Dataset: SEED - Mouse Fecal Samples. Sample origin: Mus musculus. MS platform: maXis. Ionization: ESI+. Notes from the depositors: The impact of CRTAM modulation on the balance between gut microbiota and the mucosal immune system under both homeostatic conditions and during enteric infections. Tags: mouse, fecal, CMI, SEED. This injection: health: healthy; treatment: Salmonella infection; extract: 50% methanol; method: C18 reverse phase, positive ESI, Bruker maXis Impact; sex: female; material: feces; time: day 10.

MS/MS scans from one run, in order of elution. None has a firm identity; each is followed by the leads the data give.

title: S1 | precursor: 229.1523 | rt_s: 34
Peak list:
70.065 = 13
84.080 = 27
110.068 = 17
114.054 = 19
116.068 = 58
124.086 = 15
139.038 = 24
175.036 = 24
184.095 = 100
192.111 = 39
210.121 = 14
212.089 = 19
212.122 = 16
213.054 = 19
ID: The ion is C11H21N2O3+. A better scan would help confirm this.

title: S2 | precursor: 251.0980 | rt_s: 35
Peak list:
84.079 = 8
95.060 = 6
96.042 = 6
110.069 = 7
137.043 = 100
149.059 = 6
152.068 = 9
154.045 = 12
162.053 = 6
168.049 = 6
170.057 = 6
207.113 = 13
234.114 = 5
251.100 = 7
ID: Best ion formula, uncertain: C10H16N2NaO4+. Another ion of the same compound would help confirm this. (p = 0.66).
Assigned peaks: 84.079: C5H10N+; 95.060: C5H7N2+; 149.059: C9H9O2+; 152.068: C8H10NO2+ (C2H6NNaO2 lost); 154.045: C5H9NNaO3+ (C5H7NO lost); 162.053: C9H8NO2+ (CH8NNaO2 lost); 251.100: precursor

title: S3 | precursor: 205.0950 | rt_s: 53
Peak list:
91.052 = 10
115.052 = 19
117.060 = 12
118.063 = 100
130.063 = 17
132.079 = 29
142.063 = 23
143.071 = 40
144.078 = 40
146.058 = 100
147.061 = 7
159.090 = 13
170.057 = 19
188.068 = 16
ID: Likely Tryptophan, NC(Cc1c[nH]c2ccccc12)C(=O)O (C11H12N2O2, [M+H]+). (p = 0.72).
Assigned peaks: 91.052: C7H7+; 115.052: C9H7+ (C2H6N2O2 lost); 118.063: C8H8N+ (piece *c1c[nH]c2ccccc12); 130.063: C9H8N+ indolylmethyl (quinolinium); 132.079: C9H10N+ (piece *Cc1c[nH]c2ccccc12); 142.063: C10H8N+ (CH5NO2 lost); 144.078: C10H10N+ (CH3NO2 lost); 146.058: C9H8NO+ (C2H5NO lost); 159.090: C10H11N2+ tryptophan immonium; 170.057: C11H8NO+ (H2O + NH3 lost); 188.068: C11H10NO2+ (NH3 lost)
Candidates for C11H12N2O2 [M+H]+, with the chance of each: Tryptophan, NC(Cc1c[nH]c2ccccc12)C(=O)O: 72%; none of these: 28%

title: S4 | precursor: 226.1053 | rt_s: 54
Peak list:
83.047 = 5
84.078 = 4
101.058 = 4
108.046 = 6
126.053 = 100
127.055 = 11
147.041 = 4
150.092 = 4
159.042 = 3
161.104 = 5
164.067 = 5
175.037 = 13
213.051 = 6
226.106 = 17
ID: Ion C11H16NO4+, likely [M+H]+ of C11H15NO4; structure open. A better scan would help confirm this. (p = 0.74).
Assigned peaks: 83.047: C5H7O+; 101.058: C5H9O2+; 126.053: C6H8NO2+; 226.106: precursor
Candidates for C11H15NO4 [M+H]+, with the chance of each: 5-(3-hydroxy-2-methyl-4-oxo-1-pyridinyl)pentanoic acid, Cc1c(O)c(=O)ccn1CCCCC(=O)O: 16%; none of these: 84%

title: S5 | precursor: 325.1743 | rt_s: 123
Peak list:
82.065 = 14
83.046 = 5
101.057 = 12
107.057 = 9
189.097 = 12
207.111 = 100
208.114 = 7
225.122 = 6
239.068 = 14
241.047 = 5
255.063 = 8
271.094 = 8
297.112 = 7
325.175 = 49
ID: Fragments with one fitting formula: 82.065 C5H8N+. Formula candidates: C16H25N2O5+ (score 0.25, explains 56%). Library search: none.

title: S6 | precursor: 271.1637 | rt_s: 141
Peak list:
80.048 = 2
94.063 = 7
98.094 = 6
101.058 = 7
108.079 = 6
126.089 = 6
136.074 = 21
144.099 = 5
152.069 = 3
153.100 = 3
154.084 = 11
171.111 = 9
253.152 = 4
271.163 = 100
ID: Ion C13H23N2O4+, likely [M+H]+ of C13H22N2O4; structure open. (p = 0.78).
Assigned peaks: 80.048: C5H6N+; 94.063: C6H8N+; 98.094: C6H12N+; 101.058: C5H9O2+; 108.079: C7H10N+; 136.074: C8H10NO+; 152.069: C8H10NO2+; 153.100: C8H13N2O+; 154.084: C8H12NO2+; 171.111: C8H15N2O2+; 253.152: C13H21N2O3+ (H2O lost); 271.163: precursor
Candidates for C13H22N2O4 [M+H]+, with the chance of each: O=C(O)CCCCN=CCC=NCCCCC(=O)O (in silico): 10%; none of these: 90%

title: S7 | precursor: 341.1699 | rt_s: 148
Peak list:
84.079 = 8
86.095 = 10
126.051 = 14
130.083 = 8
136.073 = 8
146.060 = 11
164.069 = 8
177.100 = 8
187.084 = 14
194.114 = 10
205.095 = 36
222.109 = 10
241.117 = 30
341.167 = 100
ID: Formula candidates: C16H25N2O6+ (score 0.58, explains 78%). The first would be C16H24N2O6 as [M+H]+. Under C16H25N2O6+: assigned ions: 241.117 C11H17N2O4+, 222.109 C12H16NO3+, 205.095 C11H13N2O2+, 194.114 C11H16NO2+, 187.084 C11H11N2O+, 177.100 C10H13N2O+, 164.069 C9H10NO2+, 146.060 C9H8NO+, 86.095 C5H12N+, 84.079 C5H10N+. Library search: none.

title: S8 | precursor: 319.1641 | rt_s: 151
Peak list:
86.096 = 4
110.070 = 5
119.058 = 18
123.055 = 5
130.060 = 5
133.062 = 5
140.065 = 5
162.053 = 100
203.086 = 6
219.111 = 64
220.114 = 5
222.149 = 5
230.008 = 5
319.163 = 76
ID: Ion C17H23N2O4+, likely [M+H]+ of C17H22N2O4; structure open. (p = 0.76).
Assigned peaks: 86.096: C5H12N+; 119.058: C7H7N2+; 123.055: C6H7N2O+; 133.062: C9H9O+; 162.053: C9H8NO2+; 219.111: C12H15N2O2+; 319.163: precursor
